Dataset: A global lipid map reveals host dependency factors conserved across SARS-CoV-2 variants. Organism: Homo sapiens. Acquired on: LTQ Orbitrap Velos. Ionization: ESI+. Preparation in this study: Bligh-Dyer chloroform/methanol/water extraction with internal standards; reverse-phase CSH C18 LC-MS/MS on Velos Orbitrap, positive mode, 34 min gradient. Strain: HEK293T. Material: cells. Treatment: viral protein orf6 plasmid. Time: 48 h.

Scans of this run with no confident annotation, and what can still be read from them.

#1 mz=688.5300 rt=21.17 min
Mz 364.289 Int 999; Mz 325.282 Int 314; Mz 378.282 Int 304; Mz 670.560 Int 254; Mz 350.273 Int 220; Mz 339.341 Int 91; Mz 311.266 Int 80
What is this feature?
Ion formula probably C38H75NO7P+.

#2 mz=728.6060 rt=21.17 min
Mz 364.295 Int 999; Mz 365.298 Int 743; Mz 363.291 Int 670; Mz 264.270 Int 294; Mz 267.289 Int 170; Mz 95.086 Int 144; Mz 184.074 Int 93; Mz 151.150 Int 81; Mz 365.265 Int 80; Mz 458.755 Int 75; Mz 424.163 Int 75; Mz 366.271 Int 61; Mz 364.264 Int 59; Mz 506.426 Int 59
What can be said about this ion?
Ion formula probably C42H82NO8+.

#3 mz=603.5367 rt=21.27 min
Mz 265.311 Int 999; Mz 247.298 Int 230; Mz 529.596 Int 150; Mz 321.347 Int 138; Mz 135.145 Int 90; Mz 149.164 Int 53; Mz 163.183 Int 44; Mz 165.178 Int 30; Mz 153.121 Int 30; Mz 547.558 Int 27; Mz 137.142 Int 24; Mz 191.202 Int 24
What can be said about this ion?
Ion formula probably C39H71O4+. Much of the strong signal is not assigned to this ion.

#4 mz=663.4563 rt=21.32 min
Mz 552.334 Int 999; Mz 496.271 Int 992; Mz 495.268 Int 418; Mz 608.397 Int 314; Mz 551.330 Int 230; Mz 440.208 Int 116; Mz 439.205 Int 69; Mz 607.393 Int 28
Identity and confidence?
Likely Tris(2,4-di-tert-butylphenyl)phosphate, CC(C)(C)c1ccc(OP(=O)(Oc2ccc(C(C)(C)C)cc2C(C)(C)C)Oc2ccc(C(C)(C)C)cc2C(C)(C)C)c(C(C)(C)C)c1 (C42H63O4P, [M+H]+).

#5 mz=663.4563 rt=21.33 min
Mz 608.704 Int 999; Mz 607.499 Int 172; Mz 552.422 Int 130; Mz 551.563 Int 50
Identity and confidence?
Composition C42H64O4P+; not identified further. A better scan would help confirm this. Much of the strong signal is not assigned to this ion.

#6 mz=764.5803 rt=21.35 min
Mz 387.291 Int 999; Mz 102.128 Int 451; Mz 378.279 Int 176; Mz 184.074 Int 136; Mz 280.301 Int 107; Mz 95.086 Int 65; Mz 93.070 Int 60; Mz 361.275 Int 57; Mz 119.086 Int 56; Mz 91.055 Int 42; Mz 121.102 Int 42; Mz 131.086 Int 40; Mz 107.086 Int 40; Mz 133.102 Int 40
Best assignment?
Fragments with one fitting formula: 119.086 C9H11+, 102.128 C6H16N+, 95.086 C7H11+, 93.070 C7H9+.

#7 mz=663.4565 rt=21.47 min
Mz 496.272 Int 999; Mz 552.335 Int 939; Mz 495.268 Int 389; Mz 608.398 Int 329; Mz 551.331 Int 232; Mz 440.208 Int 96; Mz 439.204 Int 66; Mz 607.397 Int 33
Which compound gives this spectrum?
Likely Tris(2,4-di-tert-butylphenyl)phosphate, CC(C)(C)c1ccc(OP(=O)(Oc2ccc(C(C)(C)C)cc2C(C)(C)C)Oc2ccc(C(C)(C)C)cc2C(C)(C)C)c(C(C)(C)C)c1 (C42H63O4P, [M+H]+).

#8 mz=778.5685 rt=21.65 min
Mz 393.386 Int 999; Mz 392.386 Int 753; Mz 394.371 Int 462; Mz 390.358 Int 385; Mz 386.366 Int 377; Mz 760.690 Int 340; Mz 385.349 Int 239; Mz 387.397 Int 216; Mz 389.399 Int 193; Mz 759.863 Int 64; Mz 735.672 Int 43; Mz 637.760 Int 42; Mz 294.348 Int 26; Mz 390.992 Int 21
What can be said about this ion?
Ion formula probably C45H79NO7P+. The selected precursor is its M+2 isotope peak.

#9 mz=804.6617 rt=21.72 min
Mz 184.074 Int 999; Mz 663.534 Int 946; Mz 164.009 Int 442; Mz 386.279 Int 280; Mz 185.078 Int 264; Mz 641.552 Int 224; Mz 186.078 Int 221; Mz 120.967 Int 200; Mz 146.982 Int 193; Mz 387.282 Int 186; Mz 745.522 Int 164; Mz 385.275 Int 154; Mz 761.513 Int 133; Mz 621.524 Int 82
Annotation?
Unknown.

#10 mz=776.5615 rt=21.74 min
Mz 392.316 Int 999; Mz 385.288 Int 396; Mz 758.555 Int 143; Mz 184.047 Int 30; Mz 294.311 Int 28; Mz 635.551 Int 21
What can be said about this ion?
Composition C45H79NO7P+; not identified further. A better scan would help confirm this.

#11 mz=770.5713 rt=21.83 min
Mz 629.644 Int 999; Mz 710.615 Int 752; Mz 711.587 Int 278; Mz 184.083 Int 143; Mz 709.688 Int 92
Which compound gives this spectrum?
Ion formula probably C43H81NO8P+. A better scan would help confirm this. Much of the strong signal is not assigned to this ion.

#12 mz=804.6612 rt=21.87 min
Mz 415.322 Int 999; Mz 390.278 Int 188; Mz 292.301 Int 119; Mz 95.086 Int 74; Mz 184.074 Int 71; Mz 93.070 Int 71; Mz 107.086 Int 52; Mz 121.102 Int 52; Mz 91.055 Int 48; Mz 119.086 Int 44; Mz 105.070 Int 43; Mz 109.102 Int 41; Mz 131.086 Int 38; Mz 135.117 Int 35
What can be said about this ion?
Fragments with one fitting formula: 121.102 C9H13+, 107.086 C8H11+, 95.086 C7H11+, 93.070 C7H9+.

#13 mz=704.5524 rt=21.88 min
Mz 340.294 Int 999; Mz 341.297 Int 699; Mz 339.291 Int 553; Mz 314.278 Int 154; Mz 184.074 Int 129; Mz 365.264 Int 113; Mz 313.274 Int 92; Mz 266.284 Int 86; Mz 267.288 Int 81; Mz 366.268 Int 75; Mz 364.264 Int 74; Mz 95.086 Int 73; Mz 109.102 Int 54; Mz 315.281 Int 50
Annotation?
Fragments with one fitting formula: 109.102 C8H13+, 95.086 C7H11+.

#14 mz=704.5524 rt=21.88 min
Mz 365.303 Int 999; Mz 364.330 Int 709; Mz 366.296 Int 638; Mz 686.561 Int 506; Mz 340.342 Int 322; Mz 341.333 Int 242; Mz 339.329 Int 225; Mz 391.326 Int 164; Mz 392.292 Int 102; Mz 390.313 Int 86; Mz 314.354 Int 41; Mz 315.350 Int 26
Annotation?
Ion formula probably C39H77NO7P+. The selected precursor is its M+2 isotope peak.

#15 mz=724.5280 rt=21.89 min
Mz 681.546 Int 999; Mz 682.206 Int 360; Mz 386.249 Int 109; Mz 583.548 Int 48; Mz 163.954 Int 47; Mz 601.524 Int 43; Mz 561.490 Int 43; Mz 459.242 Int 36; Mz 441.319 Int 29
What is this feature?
Composition C39H76NNaO7P+; not identified further. A better scan would help confirm this.
